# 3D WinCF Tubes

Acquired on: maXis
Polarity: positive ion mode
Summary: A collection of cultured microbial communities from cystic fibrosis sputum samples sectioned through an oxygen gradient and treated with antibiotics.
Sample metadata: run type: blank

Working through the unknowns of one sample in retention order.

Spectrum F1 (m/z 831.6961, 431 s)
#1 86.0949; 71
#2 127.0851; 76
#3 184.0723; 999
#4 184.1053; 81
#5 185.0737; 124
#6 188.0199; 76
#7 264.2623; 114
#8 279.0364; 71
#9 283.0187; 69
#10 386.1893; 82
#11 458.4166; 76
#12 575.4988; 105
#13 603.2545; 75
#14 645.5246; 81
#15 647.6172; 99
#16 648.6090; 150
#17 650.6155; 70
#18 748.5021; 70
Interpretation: Ion C47H96N2O7P+, likely [M+NH4]+ of C47H92NO7P; structure open.
Fragment ions: 650.6155: C45H80NO+; 648.6090: C45H78NO+; 645.5246: C37H74O6P+; 458.4166: C27H56NO4+; 127.0851: C6H11N2O+; 86.0949: C5H12N+

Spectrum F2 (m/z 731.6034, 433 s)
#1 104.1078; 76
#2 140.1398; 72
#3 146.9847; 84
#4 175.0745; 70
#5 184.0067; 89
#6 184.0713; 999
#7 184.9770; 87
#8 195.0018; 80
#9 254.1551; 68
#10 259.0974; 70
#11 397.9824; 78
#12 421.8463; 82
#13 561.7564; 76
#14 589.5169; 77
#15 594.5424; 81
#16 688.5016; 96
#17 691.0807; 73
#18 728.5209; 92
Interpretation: Tentative composition C41H84N2O6P+. Class: Sphingolipids.
Fragment ions: 254.1551: C17H20NO+; 175.0745: C11H11O2+; 146.9847: C4H4O4P+; 104.1078: C5H14NO+

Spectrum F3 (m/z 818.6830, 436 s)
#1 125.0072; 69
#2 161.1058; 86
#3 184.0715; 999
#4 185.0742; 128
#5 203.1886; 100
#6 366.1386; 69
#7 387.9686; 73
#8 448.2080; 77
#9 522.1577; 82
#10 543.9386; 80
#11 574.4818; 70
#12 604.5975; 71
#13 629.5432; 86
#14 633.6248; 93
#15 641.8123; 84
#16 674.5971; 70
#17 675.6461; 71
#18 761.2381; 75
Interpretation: A weak lead: PC O-38:2, C46H90NO7P, [M+NH4]+. The selected precursor is its M+1 isotope peak.

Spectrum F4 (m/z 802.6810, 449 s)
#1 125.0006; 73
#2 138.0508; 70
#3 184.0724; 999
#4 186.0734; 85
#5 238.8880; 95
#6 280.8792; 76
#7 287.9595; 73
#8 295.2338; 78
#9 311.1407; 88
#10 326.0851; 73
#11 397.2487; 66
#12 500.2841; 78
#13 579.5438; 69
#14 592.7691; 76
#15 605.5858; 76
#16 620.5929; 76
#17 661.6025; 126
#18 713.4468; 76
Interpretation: Tentative composition C45H93N3O6P+.
Fragment ions: 620.5929: C40H78NO3+; 579.5438: C36H71N2O3+; 125.0006: C2H6O4P+

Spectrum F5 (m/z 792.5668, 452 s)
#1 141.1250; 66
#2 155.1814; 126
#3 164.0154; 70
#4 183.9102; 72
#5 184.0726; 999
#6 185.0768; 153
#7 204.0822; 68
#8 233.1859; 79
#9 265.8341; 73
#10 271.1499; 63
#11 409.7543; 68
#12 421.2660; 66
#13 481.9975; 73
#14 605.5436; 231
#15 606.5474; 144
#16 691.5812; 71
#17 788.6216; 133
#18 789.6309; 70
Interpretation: Tentative composition C42H83NO10P+. This scan alone may not settle the call.

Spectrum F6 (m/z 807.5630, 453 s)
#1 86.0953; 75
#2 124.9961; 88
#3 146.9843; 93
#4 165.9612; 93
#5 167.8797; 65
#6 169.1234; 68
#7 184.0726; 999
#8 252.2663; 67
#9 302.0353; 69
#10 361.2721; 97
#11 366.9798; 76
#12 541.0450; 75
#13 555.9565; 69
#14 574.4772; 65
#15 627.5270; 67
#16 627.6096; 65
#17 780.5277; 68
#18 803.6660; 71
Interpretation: Tentative composition C45H80N2O8P+.
Fragment ions: 627.6096: C43H79O2+; 361.2721: C23H37O3+; 252.2663: C17H34N+; 146.9843: C4H4O4P+; 86.0953: C5H12N+

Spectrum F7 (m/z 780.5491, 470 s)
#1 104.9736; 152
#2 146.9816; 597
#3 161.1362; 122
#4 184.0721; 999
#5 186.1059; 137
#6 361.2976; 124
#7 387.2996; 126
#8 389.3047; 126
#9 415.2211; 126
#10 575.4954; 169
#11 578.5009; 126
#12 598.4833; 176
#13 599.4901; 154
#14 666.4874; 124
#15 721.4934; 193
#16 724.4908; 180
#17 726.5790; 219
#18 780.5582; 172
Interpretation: A weak lead: PC 36:5, C44H78NO8P, [M+H]+.
Fragment ions: 780.5582: C44H79NO8P+ (precursor); 724.4908: C40H71NO8P+; 415.2211: C21H36O6P+; 389.3047: C25H41O3+; 387.2996: C22H44O3P+; 104.9736: C2H2O3P+

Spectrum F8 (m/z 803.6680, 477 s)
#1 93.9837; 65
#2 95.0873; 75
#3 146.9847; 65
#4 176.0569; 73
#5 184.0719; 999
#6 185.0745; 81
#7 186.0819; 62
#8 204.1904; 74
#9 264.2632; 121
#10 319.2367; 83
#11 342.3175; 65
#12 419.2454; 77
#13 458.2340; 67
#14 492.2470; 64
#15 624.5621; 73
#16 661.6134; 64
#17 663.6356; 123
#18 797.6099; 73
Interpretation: Tentative composition C45H92N2O7P+.
Fragment ions: 663.6356: C42H83N2O3+; 146.9847: C4H4O4P+

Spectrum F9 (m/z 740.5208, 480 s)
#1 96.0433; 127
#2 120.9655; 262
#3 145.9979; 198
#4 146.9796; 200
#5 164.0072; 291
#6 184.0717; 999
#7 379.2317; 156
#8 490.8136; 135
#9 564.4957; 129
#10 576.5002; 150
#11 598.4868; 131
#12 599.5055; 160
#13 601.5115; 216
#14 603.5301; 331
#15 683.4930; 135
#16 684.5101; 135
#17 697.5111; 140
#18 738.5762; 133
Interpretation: Tentative composition C41H75NO8P+.
Fragment ions: 697.5111: C40H74O7P+; 683.4930: C39H72O7P+; 603.5301: C39H71O4+; 599.5055: C39H67O4+; 564.4957: C35H66NO4+; 96.0433: C5H6NO+

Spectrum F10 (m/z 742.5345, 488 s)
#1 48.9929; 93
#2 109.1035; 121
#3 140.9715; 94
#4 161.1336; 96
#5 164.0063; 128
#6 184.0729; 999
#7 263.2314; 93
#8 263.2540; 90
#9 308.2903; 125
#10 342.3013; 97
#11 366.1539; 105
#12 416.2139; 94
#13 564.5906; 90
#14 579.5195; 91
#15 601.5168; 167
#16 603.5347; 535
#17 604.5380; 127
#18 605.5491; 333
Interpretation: Tentative composition C41H77NO8P+. Class: Glycerophospholipids.
Fragment ions: 605.5491: C39H73O4+; 603.5347: C39H71O4+; 601.5168: C39H69O4+; 342.3013: C20H40NO3+; 48.9929: HO3+

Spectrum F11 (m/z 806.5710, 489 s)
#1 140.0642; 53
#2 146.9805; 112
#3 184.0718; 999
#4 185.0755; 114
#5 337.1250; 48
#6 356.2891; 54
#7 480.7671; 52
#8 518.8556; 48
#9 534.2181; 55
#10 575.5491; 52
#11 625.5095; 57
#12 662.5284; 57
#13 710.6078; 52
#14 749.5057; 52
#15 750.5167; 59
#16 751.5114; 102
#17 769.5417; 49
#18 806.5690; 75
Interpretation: Probably PC 38:6, C46H80NO8P, as [M+H]+.
Fragment ions: 806.5690: C46H81NO8P+ (precursor); 749.5057: C43H74O8P+; 710.6078: C46H80NO4+

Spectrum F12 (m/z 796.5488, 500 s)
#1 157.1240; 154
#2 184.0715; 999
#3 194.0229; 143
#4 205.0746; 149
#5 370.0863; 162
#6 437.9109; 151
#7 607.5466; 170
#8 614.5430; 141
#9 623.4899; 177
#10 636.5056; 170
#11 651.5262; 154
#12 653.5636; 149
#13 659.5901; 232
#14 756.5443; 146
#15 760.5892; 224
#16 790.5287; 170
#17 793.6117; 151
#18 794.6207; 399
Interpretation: Tentative composition C44H79NO9P+.

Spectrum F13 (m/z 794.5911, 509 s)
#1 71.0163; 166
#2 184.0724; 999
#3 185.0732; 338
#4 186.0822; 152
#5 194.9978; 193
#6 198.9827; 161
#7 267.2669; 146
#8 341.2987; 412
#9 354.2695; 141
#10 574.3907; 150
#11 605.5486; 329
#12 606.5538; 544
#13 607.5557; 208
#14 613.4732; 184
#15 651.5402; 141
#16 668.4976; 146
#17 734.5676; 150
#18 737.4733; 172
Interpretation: Tentative composition C42H85NO10P+.
Fragment ions: 734.5676: C40H81NO8P+; 613.4732: C32H70O8P+; 606.5538: C35H77NO4P+; 605.5486: C39H73O4+; 267.2669: C18H35O+

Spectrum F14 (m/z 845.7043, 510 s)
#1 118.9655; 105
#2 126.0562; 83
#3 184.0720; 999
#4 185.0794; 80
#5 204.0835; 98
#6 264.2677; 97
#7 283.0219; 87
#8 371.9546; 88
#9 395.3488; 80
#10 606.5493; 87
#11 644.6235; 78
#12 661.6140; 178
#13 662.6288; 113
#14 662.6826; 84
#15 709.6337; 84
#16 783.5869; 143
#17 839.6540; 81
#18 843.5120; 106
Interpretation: Tentative composition C48H98N2O7P+. This scan alone may not settle the call.
Fragment ions: 661.6140: C43H81O4+; 395.3488: C25H47O3+; 264.2677: C18H34N+; 185.0794: C9H13O4+

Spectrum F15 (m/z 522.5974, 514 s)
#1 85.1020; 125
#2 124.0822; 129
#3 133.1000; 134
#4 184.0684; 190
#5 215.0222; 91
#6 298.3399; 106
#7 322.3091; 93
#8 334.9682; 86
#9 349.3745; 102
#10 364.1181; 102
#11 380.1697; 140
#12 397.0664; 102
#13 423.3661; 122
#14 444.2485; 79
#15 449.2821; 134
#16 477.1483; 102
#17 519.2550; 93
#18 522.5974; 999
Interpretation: Tentative composition C36H76N+. This scan alone may not settle the call.
